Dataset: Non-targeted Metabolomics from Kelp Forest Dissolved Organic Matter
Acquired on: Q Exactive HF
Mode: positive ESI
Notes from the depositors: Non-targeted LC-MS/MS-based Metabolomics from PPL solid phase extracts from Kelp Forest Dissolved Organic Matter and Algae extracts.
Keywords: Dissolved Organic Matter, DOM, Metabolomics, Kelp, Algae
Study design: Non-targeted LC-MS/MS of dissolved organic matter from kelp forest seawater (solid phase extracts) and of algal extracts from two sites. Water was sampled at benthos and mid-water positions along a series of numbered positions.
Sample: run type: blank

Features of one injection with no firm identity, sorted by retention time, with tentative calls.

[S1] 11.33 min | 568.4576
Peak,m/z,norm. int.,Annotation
1,74.097,100,
2,89.060,44,
3,57.071,22,C4H9+
4,133.086,16,
5,71.086,13,C5H11+
6,85.102,8,C6H13+
7,97.102,4,
8,177.112,3,
9,73.065,3,
10,83.086,2,
Call: Ion formula probably C33H62NO6+. This spectrum alone may not be enough to confirm it. Estimated probability 0.69.

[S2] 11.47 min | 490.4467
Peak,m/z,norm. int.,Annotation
1,74.097,100,
2,219.833,17,
3,57.071,13,C4H9+
4,89.061,9,
5,219.812,6,
6,129.003,6,
Call: Ion formula probably C28H60NO5+. Estimated probability 0.51.

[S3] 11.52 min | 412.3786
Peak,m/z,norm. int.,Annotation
1,226.180,100,C13H24NO2+ loss of C12H26O
2,180.175,35,C12H22N+
3,163.148,22,C12H19+
4,83.086,13,C6H11+
5,81.070,13,C6H9+
6,95.086,11,C7H11+
7,107.086,11,C8H11+
8,57.071,10,C4H9+
9,181.159,9,C12H21O+
10,245.174,9,
11,97.102,8,C7H13+
12,71.086,7,C5H11+
13,121.102,7,C9H13+
14,198.185,7,C12H24NO+
15,173.132,7,C13H17+
16,93.071,6,C7H9+
17,69.071,6,C5H9+
18,111.081,5,C7H11O+
Call: C25H50NO3+; most likely C25H49NO3 as [M+H]+. No structure assigned. Likely class: Fatty Acyls. Estimated probability 0.91.
Chance of each structure for C25H49NO3 [M+H]+: 0.09 CCCCCCCCCCCCOC(=O)CCCCCCCCCCCC(N)=O (in silico); 0.07 CCCCCCCCCCCCNC(=O)CCCCCCCCCCCC(=O)O (in silico); 0.84 other
